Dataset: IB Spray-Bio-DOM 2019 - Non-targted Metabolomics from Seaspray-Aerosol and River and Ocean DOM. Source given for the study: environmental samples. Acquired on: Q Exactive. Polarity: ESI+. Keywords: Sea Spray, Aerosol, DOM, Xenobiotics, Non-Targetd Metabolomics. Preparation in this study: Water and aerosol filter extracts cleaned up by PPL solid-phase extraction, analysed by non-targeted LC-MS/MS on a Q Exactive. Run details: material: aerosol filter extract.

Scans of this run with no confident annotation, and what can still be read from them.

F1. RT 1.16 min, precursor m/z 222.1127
111.9679 4
141.0549 10 C7H9O3+ loss of C5H7N
157.9739 5
162.0912 9 C10H12NO+ loss of C2H4O2
163.0391 14 C9H7O3+ loss of C3H9N
169.0495 8
176.1071 20 C11H14NO+ loss of CH2O2
187.0599 6
204.1021 50 C12H14NO2+ loss of H2O
222.1119 100 C12H16NO3+ precursor
Result: Ion C12H16NO3+, likely [M+H]+ of C12H15NO3; structure open. (p = 0.74)

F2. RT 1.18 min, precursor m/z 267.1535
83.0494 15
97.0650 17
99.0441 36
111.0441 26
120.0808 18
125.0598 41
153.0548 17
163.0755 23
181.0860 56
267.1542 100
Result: Low-mass fragments fit 120.0808 C8H10N+, 97.0650 C6H9O+, 83.0494 C5H7O+.

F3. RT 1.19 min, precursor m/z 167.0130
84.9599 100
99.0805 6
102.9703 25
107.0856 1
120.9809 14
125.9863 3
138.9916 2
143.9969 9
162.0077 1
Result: Reads as inorganic or metal-containing ion. (p = 0.80)

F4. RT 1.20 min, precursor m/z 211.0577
81.0702 10 C6H9+ loss of C2H3NaO5
95.0857 10
99.0440 9 C5H7O2+ loss of C3H5NaO3
109.0648 10 C7H9O+ loss of CH3NaO4
137.0591 19 C8H9O2+ loss of H3NaO3
151.0759 8
165.0545 15
165.1030 10
193.0481 11 C8H10NaO4+ loss of H2O
211.0583 100 C8H12NaO5+ precursor
Result: Tentative composition C8H12NaO5+. (p = 0.57)

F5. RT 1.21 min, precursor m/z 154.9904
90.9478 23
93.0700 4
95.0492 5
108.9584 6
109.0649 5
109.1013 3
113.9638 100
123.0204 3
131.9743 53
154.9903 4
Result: Probably not a sample metabolite as such: iron adduct ion, FeC4H7N2O+. (p = 0.92)

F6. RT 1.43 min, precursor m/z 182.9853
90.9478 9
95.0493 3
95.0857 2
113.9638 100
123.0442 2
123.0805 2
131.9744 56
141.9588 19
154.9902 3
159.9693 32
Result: Probably not a sample metabolite as such: iron adduct ion, FeC5H7N2O2+. This scan alone may not settle the call. (p = 0.84)

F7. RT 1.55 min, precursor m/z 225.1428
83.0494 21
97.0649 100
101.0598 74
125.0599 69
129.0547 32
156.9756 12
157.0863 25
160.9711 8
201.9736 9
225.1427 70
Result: Unknown.

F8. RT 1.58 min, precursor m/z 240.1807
89.0598 49 C4H9O2+ loss of C6H17NO3
107.0494 2
107.0703 6 C4H11O3+ loss of C6H15NO2
133.0860 27
134.0714 2
151.0968 5 C6H15O4+ loss of C4H11NO
177.1121 5 C8H17O4+ loss of C2H9NO
195.1229 100 C8H19O5+ loss of C2H7N
199.0279 3
217.0384 2
Result: Likely 3,6,9,12-Tetraoxatetradecan-1-ol, CCOCCOCCOCCOCCO (C10H22O5, [M+NH4]+). (p = 0.73).
Candidates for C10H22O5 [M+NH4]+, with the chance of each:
3,6,9,12-Tetraoxatetradecan-1-ol, CCOCCOCCOCCOCCO 0.73
something else 0.27
